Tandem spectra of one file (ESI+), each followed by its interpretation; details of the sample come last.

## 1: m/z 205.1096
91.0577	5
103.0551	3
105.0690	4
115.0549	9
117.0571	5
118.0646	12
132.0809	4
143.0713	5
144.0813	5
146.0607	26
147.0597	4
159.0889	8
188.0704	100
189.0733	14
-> Probably not a sample metabolite as such: calcium adduct ion, CaC6H19N3O2+. A better scan would help confirm this. It comes off at 58 s.

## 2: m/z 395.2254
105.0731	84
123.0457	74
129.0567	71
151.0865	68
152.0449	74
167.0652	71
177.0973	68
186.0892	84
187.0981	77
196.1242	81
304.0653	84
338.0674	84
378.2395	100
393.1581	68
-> Ion formula probably C18H35O9+. Another ion of the same compound would help confirm this. It comes off at 186 s.

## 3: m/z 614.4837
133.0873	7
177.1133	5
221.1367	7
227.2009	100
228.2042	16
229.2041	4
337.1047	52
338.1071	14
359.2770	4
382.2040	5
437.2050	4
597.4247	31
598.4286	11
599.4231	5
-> Ion formula probably C31H68NO10+. It comes off at 378 s.

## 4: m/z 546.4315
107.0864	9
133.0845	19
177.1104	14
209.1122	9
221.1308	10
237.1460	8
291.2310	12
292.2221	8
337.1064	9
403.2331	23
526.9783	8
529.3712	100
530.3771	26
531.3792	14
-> Ion formula probably C30H60NO7+. A better scan would help confirm this. Much of the strong signal is not assigned to this ion. It comes off at 387 s.

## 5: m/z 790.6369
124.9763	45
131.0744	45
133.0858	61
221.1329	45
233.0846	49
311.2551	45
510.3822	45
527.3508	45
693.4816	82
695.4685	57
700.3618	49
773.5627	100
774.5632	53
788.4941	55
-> Ion formula probably C44H89NO8P+. A better scan would help confirm this. It comes off at 402 s.

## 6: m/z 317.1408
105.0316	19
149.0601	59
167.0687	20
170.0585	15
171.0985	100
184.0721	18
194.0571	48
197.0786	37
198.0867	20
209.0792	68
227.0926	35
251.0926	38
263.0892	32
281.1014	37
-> Likely formula C18H20O5 ([M+H]+, ion C18H21O5+). A better scan would help confirm this. It comes off at 135 s.
Peak assignments: m/z 263.0892 C14H15O5+ (loss of C4H6) | m/z 251.0926 C13H15O5+ (loss of C5H6) | m/z 227.0926 C11H15O5+ (loss of C7H6) | m/z 209.0792 C11H13O4+ | m/z 197.0786 C10H13O4+ | m/z 167.0687 C9H11O3+ | m/z 149.0601 C9H9O2+ | m/z 105.0316 C7H5O+

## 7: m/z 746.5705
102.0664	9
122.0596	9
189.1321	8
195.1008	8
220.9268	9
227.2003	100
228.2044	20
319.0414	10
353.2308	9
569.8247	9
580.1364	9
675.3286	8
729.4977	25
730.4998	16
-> Ion formula probably C41H81NO8P+. It comes off at 377 s.
Peak assignments: m/z 353.2308 C20H33O5+ | m/z 227.2003 C14H27O2+ | m/z 195.1008 C11H15O3+

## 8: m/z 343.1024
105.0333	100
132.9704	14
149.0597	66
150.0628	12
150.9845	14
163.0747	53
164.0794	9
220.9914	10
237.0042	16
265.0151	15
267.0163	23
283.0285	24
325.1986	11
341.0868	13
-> Probably not a sample metabolite as such: calcium adduct ion, CaC18H23O2S+. It comes off at 324 s.

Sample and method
Species: Homo sapiens
Mass spectrometer: maXis
Preparation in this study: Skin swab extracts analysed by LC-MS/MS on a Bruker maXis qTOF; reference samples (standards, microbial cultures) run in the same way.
Material: skin swab
Study: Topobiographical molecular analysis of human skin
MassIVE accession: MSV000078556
